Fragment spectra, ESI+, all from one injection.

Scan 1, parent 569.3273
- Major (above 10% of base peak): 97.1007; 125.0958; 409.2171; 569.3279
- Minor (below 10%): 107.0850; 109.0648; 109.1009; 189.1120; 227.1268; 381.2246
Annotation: Ion formula probably C28H50NaO10+. Retention 5.0 min.
Peak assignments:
569.3279: C28H50NaO10+ precursor
409.2171: C20H34NaO7+ loss of C8H16O3
381.2246: C19H34NaO6+ loss of C9H16O4
227.1268: C12H19O4+
189.1120: C9H17O4+
109.1009: C8H13+
109.0648: C7H9O+
107.0850: C8H11+
97.1007: C7H13+

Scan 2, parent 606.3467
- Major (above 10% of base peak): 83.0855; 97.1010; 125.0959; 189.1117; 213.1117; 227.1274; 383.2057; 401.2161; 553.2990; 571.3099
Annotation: Ion formula probably C29H52NO12+. Retention 5.0 min.
Peak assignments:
571.3099: C29H47O11+ loss of H2O + NH3
553.2990: C29H45O10+ loss of 2 H2O + NH3
401.2161: C20H33O8+
383.2057: C20H31O7+
227.1274: C12H19O4+
213.1117: C11H17O4+
189.1117: C9H17O4+
97.1010: C7H13+
83.0855: C6H11+

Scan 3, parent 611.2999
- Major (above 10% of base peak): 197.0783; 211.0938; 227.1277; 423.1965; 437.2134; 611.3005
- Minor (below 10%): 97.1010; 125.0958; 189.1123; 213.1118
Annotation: Ion formula probably C29H48NaO12+. Retention 5.0 min.
Peak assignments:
611.3005: C29H48NaO12+ precursor
437.2134: C21H34NaO8+ loss of C8H14O4
423.1965: C20H32NaO8+ loss of C9H16O4
227.1277: C12H19O4+
213.1118: C11H17O4+
211.0938: C9H16NaO4+
197.0783: C8H14NaO4+
189.1123: C9H17O4+
97.1010: C7H13+

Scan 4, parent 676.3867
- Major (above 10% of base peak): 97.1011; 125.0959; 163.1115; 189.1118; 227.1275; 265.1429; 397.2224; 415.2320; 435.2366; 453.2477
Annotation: Low-mass fragments fit 163.1115 C11H15O+, 97.1011 C7H13+. No formula scored well. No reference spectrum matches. Retention 5.1 min.

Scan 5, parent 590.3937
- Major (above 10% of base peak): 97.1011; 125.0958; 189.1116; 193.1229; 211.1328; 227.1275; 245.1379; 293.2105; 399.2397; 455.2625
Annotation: Low-mass fragments fit 97.1011 C7H13+. No formula scored well. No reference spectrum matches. Retention 5.1 min.

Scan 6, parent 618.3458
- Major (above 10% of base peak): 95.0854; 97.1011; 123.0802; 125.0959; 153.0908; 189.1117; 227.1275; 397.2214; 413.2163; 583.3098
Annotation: Precursor loses H2O + NH3 to 583.3098. Low-mass fragments fit 97.1011 C7H13+, 95.0854 C7H11+. Tentative formulas, best first: C30H52NO12+, score 0.20. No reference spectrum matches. Retention 5.1 min.

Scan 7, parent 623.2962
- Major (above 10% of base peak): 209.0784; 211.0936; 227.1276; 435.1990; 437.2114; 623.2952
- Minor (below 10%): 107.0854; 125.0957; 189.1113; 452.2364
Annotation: Low-mass fragments fit 107.0854 C8H11+. No formula scored well. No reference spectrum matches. Retention 5.1 min.

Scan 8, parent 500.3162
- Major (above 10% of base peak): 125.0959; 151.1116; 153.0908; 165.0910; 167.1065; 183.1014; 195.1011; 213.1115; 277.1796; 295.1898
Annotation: Low-mass fragments fit 151.1116 C10H15O+. No formula scored well. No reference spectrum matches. Retention 5.1 min.

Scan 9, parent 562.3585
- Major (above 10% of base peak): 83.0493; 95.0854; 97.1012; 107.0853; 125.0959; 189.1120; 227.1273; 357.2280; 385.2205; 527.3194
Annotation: Ion formula probably C28H52NO10+. This ion alone may not settle the call. Retention 5.1 min.
Peak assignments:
527.3194: C28H47O9+ loss of H2O + NH3
385.2205: C20H33O7+ loss of C8H19NO3
357.2280: C19H33O6+
227.1273: C12H19O4+
189.1120: C9H17O4+
107.0853: C8H11+
97.1012: C7H13+
95.0854: C7H11+
83.0493: C5H7O+

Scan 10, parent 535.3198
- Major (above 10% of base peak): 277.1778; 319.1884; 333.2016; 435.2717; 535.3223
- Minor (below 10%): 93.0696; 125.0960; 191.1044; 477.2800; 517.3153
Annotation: Low-mass fragments fit 93.0696 C7H9+. No formula scored well. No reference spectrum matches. Retention 5.1 min.

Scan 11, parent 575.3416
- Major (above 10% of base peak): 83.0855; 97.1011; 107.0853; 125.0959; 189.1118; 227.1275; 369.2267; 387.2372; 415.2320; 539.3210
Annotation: Ion formula probably C29H51O11+. Retention 5.1 min.
Peak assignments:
539.3210: C29H47O9+ loss of 2 H2O
415.2320: C21H35O8+ loss of C8H16O3
387.2372: C20H35O7+ loss of C9H16O4
369.2267: C20H33O6+
227.1275: C12H19O4+
189.1118: C9H17O4+
107.0853: C8H11+
97.1011: C7H13+
83.0855: C6H11+

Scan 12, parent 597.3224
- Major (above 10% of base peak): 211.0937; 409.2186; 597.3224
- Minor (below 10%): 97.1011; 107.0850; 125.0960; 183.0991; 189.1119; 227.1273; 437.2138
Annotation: Ion formula probably C29H50NaO11+. Retention 5.1 min.
Peak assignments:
597.3224: C29H50NaO11+ precursor
437.2138: C21H34NaO8+ loss of C8H16O3
409.2186: C20H34NaO7+ loss of C9H16O4
227.1273: C12H19O4+
211.0937: C9H16NaO4+
189.1119: C9H17O4+
183.0991: C8H16NaO3+
107.0850: C8H11+
97.1011: C7H13+

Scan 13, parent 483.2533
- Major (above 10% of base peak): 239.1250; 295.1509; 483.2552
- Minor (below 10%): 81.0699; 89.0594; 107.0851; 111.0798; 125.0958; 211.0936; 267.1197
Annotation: C23H40NaO9+; most likely C23H40O9 as [M+Na]+. No structure assigned. This scan alone may not settle the call. Retention 5.2 min.
Peak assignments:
483.2552: C23H40NaO9+ precursor
295.1509: C14H24NaO5+ loss of C9H16O4
267.1197: C12H20NaO5+
239.1250: C11H20NaO4+
211.0936: C9H16NaO4+
111.0798: C7H11O+
107.0851: C8H11+
89.0594: C4H9O2+
81.0699: C6H9+

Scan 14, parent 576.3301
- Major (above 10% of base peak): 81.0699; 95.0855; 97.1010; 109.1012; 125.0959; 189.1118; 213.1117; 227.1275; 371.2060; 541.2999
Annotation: Tentative formulas, best first: C28H51NO9P+, score 0.57. If right, neutral C28H50NO9P, [M+H]+. Assuming C28H51NO9P+: assigned ions: 227.1275 C12H19O4+, 213.1117 C11H17O4+, 189.1118 C9H17O4+, 109.1012 C8H13+, 97.1010 C7H13+, 95.0855 C7H11+, 81.0699 C6H9+. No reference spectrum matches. Retention 5.2 min.

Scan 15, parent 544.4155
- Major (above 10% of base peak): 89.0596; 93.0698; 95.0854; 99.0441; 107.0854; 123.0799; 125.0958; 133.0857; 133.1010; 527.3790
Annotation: Low-mass fragments fit 133.1010 C10H13+, 133.0857 C6H13O3+, 107.0854 C8H11+, 99.0441 C5H7O2+, 95.0854 C7H11+, 93.0698 C7H9+, 89.0596 C4H9O2+. Often a marker: 133.0857 (polyethylene glycol unit), 89.0596 (polyethylene glycol unit); isomers are possible. No formula scored well. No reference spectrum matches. Retention 5.2 min.

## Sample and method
Source given for the study: Homo sapiens
MS platform: Q Exactive
Extract: ethanol
Setting: house
Material: surface swab
Project: Homechem LCMS data
